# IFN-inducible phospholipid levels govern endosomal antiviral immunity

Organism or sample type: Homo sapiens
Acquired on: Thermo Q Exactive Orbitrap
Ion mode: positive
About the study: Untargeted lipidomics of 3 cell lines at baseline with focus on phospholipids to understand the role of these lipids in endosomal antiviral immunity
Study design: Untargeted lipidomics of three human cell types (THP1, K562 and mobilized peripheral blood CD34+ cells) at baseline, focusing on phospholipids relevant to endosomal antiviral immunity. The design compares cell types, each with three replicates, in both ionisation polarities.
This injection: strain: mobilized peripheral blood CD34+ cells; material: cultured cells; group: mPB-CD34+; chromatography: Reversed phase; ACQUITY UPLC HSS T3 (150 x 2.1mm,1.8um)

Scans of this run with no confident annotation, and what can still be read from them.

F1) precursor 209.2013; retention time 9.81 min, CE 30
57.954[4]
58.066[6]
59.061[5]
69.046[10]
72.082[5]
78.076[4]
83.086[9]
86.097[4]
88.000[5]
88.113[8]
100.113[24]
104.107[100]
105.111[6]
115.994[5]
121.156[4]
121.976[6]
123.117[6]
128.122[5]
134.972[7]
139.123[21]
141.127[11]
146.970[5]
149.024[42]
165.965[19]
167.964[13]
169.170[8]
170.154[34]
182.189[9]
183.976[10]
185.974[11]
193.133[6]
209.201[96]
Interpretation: Ion formula probably C13H25N2+. This spectrum alone may not be enough to confirm it. Some main peaks are unassigned, so the spectrum may be mixed.

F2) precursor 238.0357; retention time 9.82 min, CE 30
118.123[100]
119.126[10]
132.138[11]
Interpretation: Formula: undetermined. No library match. The spectrum may be mixed.

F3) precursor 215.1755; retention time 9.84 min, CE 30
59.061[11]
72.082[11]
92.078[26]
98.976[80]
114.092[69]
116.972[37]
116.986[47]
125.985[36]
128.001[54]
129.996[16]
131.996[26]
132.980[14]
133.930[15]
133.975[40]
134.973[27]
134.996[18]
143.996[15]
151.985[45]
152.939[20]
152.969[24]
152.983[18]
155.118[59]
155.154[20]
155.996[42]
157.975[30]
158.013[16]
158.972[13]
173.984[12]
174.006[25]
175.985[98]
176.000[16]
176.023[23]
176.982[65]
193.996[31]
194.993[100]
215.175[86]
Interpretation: Precursor loses C2H4O2 to 155.154. Ion formula probably C11H23N2O2+. This spectrum alone may not be enough to confirm it. Some main peaks are unassigned, so the spectrum may be mixed.

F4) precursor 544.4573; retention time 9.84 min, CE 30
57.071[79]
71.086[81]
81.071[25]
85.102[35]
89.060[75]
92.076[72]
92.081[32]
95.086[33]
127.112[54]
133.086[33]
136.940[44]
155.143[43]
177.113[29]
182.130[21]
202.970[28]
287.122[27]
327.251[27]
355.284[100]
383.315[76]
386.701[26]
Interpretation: Fragment formulas: 71.086 C5H11+, 57.071 C4H9+. The ion is C31H62NO6+. Class: Glycerolipids.

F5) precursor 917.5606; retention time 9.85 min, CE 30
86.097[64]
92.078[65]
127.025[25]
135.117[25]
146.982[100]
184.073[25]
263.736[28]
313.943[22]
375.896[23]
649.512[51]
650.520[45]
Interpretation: Small ions: 135.117 C10H15+, 86.097 C5H12N+. Formula: undetermined. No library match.

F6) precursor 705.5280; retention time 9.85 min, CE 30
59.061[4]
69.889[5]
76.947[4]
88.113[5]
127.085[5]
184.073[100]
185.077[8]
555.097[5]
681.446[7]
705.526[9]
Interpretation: Probably PC 30:1, C38H74NO8P, as [M+H]+. The selected precursor is its M+1 isotope peak.

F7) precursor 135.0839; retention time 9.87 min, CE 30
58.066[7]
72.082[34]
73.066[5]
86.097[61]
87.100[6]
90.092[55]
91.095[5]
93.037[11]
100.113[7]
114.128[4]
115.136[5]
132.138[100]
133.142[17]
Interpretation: Precursor loses C3H6 to 93.037. Small ions: 72.082 C4H10N+. Formula: undetermined. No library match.

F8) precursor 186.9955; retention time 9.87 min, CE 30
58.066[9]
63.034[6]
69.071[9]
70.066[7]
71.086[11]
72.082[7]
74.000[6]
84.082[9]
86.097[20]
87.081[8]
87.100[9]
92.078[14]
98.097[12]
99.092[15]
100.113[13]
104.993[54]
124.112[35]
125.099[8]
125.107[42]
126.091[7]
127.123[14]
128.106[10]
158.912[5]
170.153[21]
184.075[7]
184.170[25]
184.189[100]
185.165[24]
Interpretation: Formula: undetermined. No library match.
